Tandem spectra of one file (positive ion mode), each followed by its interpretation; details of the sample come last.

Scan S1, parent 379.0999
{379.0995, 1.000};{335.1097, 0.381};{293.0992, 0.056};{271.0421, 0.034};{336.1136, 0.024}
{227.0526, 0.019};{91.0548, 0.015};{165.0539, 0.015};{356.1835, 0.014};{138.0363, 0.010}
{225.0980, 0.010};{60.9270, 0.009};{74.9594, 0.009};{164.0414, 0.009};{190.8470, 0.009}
[M+Na]+ of C16H20O9; a weak lead is O=C(O)CC(=O)OCC1OC(OCc2ccccc2)C(O)C(O)C1O or something close to it. Collision energy 27.5.
Annotated peaks: 227.0526 = C8H12NaO6+; 271.0421 = C9H12NaO8+; 293.0992 = C13H18NaO6+ (loss of C3H2O3); 335.1097 = C15H20NaO7+ (loss of CO2); 379.0995 = precursor
Ranked candidates for C16H20O9 [M+Na]+: O=C(O)CC(=O)OCC1OC(OCc2ccccc2)C(O)C(O)C1O (0.65); Cc1ccc(OC2OC(COC(=O)CC(=O)O)C(O)C(O)C2O)cc1 (in silico) (0.03); not listed (0.32)

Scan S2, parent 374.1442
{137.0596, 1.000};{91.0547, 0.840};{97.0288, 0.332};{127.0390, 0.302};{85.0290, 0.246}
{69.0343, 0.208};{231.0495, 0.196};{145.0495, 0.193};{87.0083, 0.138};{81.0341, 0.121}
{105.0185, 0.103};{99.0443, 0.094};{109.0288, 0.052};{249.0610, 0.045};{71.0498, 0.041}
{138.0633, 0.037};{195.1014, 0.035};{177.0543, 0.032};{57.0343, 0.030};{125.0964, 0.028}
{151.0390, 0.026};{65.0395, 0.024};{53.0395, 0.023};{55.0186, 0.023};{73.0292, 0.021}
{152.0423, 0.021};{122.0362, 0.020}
[M+NH4]+ of C16H20O9; a weak lead is O=C(O)CC(=O)OCC1OC(OCc2ccccc2)C(O)C(O)C1O or something close to it. Likely class: Organooxygen compounds. Collision energy 27.5.
Annotated peaks: 69.0343 = C4H5O+; 71.0498 = C4H7O+; 81.0341 = C5H5O+; 85.0290 = C4H5O2+; 87.0083 = C3H3O3+; 91.0547 = C7H7+; 97.0288 = C5H5O2+; 99.0443 = C5H7O2+; 105.0185 = C3H5O4+; 109.0288 = C6H5O2+; 127.0390 = C6H7O3+; 137.0596 = C8H9O2+; 145.0495 = C6H9O4+; 231.0495 = C9H11O7+; 249.0610 = C9H13O8+
Ranked candidates for C16H20O9 [M+NH4]+: O=C(O)CC(=O)OCC1OC(OCc2ccccc2)C(O)C(O)C1O (0.51); not listed (0.49)

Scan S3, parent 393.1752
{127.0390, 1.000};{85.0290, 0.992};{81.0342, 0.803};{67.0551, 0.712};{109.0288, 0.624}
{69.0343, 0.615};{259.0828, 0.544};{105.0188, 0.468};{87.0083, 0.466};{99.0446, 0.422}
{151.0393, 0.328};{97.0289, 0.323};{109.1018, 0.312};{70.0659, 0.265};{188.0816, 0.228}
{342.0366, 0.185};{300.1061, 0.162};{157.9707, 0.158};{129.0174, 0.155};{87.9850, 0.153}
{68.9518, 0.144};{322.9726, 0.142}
Small ions: 127.0390 C6H7O3+, 109.1018 C8H13+, 109.0288 C6H5O2+, 105.0188 C3H5O4+, 99.0446 C5H7O2+, 97.0289 C5H5O2+, 87.0083 C3H3O3+, 85.0290 C4H5O2+. Collision energy 27.5.

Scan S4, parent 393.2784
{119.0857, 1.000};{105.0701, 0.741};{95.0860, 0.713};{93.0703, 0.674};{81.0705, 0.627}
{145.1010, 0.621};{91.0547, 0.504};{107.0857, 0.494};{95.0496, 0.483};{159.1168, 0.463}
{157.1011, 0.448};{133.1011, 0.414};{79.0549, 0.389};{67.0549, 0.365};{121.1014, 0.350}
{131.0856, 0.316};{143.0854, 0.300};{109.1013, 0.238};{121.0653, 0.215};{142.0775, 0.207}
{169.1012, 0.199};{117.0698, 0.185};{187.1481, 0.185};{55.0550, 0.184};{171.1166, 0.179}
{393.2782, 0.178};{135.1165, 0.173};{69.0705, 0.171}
Likely formula C27H36O2 ([M+H]+, ion C27H37O2+). Likely class: Prenol lipids. Collision energy 27.5.
Annotated peaks: 55.0550 = C4H7+; 67.0549 = C5H7+; 69.0705 = C5H9+; 79.0549 = C6H7+; 81.0705 = C6H9+; 91.0547 = C7H7+; 93.0703 = C7H9+; 95.0496 = C6H7O+; 95.0860 = C7H11+; 105.0701 = C8H9+; 107.0857 = C8H11+; 109.1013 = C8H13+; 117.0698 = C9H9+; 119.0857 = C9H11+; 121.0653 = C8H9O+; 121.1014 = C9H13+; 131.0856 = C10H11+; 133.1011 = C10H13+; 135.1165 = C10H15+; 142.0775 = C11H10+•; 143.0854 = C11H11+; 145.1010 = C11H13+; 157.1011 = C12H13+; 159.1168 = C12H15+; 169.1012 = C13H13+; 171.1166 = C13H15+; 187.1481 = C14H19+; 393.2782 = precursor
Ranked candidates for C27H36O2 [M+H]+: 3-hydroxy-10'-apo-alpha-carotenal, CC(C=CC=O)=CC=CC=C(C)C=CC=C(C)C=CC1C(C)=CC(O)CC1(C)C (0.37); not listed (0.63)

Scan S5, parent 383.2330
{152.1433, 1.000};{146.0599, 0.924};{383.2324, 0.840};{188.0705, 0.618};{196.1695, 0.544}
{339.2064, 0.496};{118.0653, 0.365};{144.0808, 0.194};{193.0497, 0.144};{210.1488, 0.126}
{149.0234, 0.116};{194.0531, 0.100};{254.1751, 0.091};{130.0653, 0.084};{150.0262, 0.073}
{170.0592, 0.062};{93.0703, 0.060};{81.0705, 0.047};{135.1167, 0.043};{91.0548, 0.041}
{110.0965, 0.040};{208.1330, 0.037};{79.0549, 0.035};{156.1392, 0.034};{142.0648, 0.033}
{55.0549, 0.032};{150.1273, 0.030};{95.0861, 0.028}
Likely formula C23H30N2O3 ([M+H]+, ion C23H31N2O3+). Collision energy 27.5.
Annotated peaks: 81.0705 = C6H9+; 91.0548 = C7H7+; 93.0703 = C7H9+; 110.0965 = C7H12N+; 118.0653 = C8H8N+; 130.0653 = C9H8N+; 135.1167 = C10H15+; 144.0808 = C10H10N+; 146.0599 = C9H8NO+; 149.0234 = C8H5O3+; 152.1433 = C10H18N+; 188.0705 = C11H10NO2+; 196.1695 = C12H22NO+; 210.1488 = C12H20NO2+; 254.1751 = C14H24NO3+; 339.2064 = C21H27N2O2+ (loss of C2H4O); 383.2324 = precursor

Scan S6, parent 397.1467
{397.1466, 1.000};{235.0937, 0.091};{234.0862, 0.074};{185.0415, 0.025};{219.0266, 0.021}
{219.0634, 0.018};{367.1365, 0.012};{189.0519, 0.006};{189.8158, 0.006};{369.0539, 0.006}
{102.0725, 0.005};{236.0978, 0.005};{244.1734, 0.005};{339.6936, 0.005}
[M+Na]+ of C17H26O9; a weak lead is Dihydrosyringin, COc1cc(CCCO)cc(OC)c1OC1OC(CO)C(O)C(O)C1O or something close to it. Likely class: Organooxygen compounds. Collision energy 27.5.
Annotated peaks: 185.0415 = C6H10NaO5+; 189.0519 = C9H10NaO3+; 219.0266 = C9H8NaO5+; 219.0634 = C10H12NaO4+; 234.0862 = C11H15NaO4+•; 235.0937 = C11H16NaO4+; 367.1365 = C16H24NaO8+ (loss of CH2O); 397.1466 = precursor
Ranked candidates for C17H26O9 [M+Na]+: Dihydrosyringin, COc1cc(CCCO)cc(OC)c1OC1OC(CO)C(O)C(O)C1O (0.53); not listed (0.47)

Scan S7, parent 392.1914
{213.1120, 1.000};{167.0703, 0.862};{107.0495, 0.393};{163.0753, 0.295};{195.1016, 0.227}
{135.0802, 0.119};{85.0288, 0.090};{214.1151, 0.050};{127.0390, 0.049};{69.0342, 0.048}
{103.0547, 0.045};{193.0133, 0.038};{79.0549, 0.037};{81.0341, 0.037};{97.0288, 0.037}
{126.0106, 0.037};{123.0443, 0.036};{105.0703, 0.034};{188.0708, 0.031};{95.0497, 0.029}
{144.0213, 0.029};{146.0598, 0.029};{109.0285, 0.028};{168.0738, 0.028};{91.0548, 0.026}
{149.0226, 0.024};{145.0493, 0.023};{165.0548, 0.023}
[M+NH4]+ of C17H26O9; a weak lead is Dihydrosyringin, COc1cc(CCCO)cc(OC)c1OC1OC(CO)C(O)C(O)C1O or something close to it. Likely class: Organooxygen compounds. Collision energy 27.5.
Annotated peaks: 69.0342 = C4H5O+; 85.0288 = C4H5O2+; 103.0547 = C8H7+; 107.0495 = C7H7O+; 127.0390 = C6H7O3+; 135.0802 = C9H11O+; 163.0753 = C10H11O2+; 167.0703 = C9H11O3+; 195.1016 = C11H15O3+; 213.1120 = C11H17O4+
Ranked candidates for C17H26O9 [M+NH4]+: Dihydrosyringin, COc1cc(CCCO)cc(OC)c1OC1OC(CO)C(O)C(O)C1O (0.59); not listed (0.41)

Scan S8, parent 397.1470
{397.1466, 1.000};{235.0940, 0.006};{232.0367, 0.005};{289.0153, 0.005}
Tentative composition C17H26NaO9+. Collision energy 27.5.

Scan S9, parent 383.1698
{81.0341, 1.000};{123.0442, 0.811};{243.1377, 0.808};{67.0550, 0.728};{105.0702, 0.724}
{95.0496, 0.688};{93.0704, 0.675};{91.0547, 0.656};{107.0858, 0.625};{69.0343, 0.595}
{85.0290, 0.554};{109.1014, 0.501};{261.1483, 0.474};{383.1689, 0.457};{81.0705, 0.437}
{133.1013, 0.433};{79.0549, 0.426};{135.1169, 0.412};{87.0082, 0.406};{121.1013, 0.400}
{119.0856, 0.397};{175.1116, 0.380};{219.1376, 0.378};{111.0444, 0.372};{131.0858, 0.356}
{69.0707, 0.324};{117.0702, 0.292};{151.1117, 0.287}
Tentative composition C19H27O8+. Collision energy 27.5.
Annotated peaks: 67.0550 = C5H7+; 69.0343 = C4H5O+; 69.0707 = C5H9+; 79.0549 = C6H7+; 81.0341 = C5H5O+; 81.0705 = C6H9+; 85.0290 = C4H5O2+; 87.0082 = C3H3O3+; 91.0547 = C7H7+; 93.0704 = C7H9+; 95.0496 = C6H7O+; 105.0702 = C8H9+; 107.0858 = C8H11+; 109.1014 = C8H13+; 111.0444 = C6H7O2+; 117.0702 = C9H9+; 119.0856 = C9H11+; 121.1013 = C9H13+; 123.0442 = C7H7O2+; 131.0858 = C10H11+; 133.1013 = C10H13+; 135.1169 = C10H15+; 151.1117 = C10H15O+; 175.1116 = C12H15O+; 219.1376 = C14H19O2+; 243.1377 = C16H19O2+; 261.1483 = C16H21O3+; 383.1689 = precursor

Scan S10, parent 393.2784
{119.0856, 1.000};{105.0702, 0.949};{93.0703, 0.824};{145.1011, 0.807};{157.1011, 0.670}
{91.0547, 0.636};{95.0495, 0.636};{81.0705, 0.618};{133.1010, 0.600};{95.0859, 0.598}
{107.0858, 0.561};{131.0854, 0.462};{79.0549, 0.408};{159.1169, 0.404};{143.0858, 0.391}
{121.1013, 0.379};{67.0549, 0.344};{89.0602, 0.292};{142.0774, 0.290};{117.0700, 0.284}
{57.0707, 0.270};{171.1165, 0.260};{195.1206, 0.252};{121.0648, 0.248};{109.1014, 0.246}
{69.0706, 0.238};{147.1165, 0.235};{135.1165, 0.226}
Likely formula C27H36O2 ([M+H]+, ion C27H37O2+). Likely class: Prenol lipids. Collision energy 27.5.
Annotated peaks: 57.0707 = C4H9+; 67.0549 = C5H7+; 69.0706 = C5H9+; 79.0549 = C6H7+; 81.0705 = C6H9+; 91.0547 = C7H7+; 93.0703 = C7H9+; 95.0495 = C6H7O+; 95.0859 = C7H11+; 105.0702 = C8H9+; 107.0858 = C8H11+; 109.1014 = C8H13+; 117.0700 = C9H9+; 119.0856 = C9H11+; 121.0648 = C8H9O+; 121.1013 = C9H13+; 131.0854 = C10H11+; 133.1010 = C10H13+; 135.1165 = C10H15+; 142.0774 = C11H10+•; 143.0858 = C11H11+; 145.1011 = C11H13+; 147.1165 = C11H15+; 157.1011 = C12H13+; 159.1169 = C12H15+; 171.1165 = C13H15+
Ranked candidates for C27H36O2 [M+H]+: 3-hydroxy-10'-apo-alpha-carotenal, CC(C=CC=O)=CC=CC=C(C)C=CC=C(C)C=CC1C(C)=CC(O)CC1(C)C (0.37); not listed (0.63)

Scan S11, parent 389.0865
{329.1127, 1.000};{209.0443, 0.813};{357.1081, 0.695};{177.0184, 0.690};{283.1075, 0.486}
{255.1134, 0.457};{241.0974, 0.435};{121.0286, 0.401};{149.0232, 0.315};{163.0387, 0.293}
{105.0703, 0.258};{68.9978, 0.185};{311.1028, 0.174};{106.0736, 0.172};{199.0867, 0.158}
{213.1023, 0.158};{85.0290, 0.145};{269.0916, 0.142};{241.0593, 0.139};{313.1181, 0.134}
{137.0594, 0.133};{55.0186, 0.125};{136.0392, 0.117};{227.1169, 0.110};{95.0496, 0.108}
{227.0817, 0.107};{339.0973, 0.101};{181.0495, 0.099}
Tentative composition C19H17O9+. Some main peaks are unassigned, so the spectrum may be mixed. Collision energy 27.5.

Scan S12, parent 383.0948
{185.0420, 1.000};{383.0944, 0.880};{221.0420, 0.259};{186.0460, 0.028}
Likely formula C15H20O10 ([M+Na]+, ion C15H20NaO10+). Collision energy 27.5.
Annotated peaks: 185.0420 = C6H10NaO5+; 221.0420 = C9H10NaO5+; 383.0944 = precursor
Ranked candidates for C15H20O10 [M+Na]+: Benzoic acid + 1O, 2MeO, O-Hex, COc1cc(C(=O)OC2OC(CO)C(O)C(O)C2O)cc(OC)c1O (0.09); COc1cc(C(=O)OC2OC(CO)C(O)C(O)C2O)cc(O)c1OC (0.06); Glucosyringic acid, COc1cc(C(=O)O)cc(OC)c1OC1OC(CO)C(O)C(O)C1O (0.05); not listed (0.80)

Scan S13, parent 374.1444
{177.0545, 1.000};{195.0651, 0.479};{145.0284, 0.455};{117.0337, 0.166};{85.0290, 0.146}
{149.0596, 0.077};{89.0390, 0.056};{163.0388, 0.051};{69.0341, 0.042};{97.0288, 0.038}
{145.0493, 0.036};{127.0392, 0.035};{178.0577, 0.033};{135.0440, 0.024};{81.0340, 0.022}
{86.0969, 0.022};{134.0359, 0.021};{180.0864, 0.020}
[M+NH4]+ of C16H20O9; a weak lead is COc1cc(C=CC(=O)O)ccc1OC1OC(CO)C(O)C(O)C1O or something close to it. Likely class: Organooxygen compounds. Collision energy 27.5.
Annotated peaks: 69.0341 = C4H5O+; 85.0290 = C4H5O2+; 89.0390 = C7H5+; 117.0337 = C8H5O+; 145.0284 = C9H5O2+; 149.0596 = C9H9O2+; 163.0388 = C9H7O3+; 177.0545 = C10H9O3+; 195.0651 = C10H11O4+
Ranked candidates for C16H20O9 [M+NH4]+: COc1cc(C=CC(=O)O)ccc1OC1OC(CO)C(O)C(O)C1O (0.61); Feruloyl Hexoside, COc1cc(C=CC(=O)OC2OC(CO)C(O)C(O)C2O)ccc1O (0.12); not listed (0.27)

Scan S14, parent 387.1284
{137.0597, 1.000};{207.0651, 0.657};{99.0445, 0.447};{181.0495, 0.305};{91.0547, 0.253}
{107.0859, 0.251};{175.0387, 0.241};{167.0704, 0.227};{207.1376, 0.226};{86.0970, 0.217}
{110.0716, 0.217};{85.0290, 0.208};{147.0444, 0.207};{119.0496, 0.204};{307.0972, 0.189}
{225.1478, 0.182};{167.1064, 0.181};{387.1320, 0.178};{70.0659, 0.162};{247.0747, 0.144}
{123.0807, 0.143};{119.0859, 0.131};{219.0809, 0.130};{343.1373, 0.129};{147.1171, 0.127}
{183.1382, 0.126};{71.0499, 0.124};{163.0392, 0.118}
Mass differences fit C6H12O6 to 207.0651. Small ions: 147.1171 C11H15+, 123.0807 C8H11O+, 119.0859 C9H11+, 110.0716 C5H8N3+, 107.0859 C8H11+, 99.0445 C5H7O2+, 91.0547 C7H7+, 86.0970 C5H12N+, 85.0290 C4H5O2+. Collision energy 27.5.

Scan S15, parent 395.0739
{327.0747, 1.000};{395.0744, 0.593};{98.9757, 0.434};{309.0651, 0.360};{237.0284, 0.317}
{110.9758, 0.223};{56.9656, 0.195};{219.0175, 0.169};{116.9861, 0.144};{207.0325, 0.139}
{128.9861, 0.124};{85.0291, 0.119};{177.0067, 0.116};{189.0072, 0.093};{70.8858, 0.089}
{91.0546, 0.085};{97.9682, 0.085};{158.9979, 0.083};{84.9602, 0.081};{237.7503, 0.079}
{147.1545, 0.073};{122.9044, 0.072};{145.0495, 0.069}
Small ions: 145.0495 C6H9O4+, 91.0546 C7H7+, 85.0291 C4H5O2+. Collision energy 27.5.
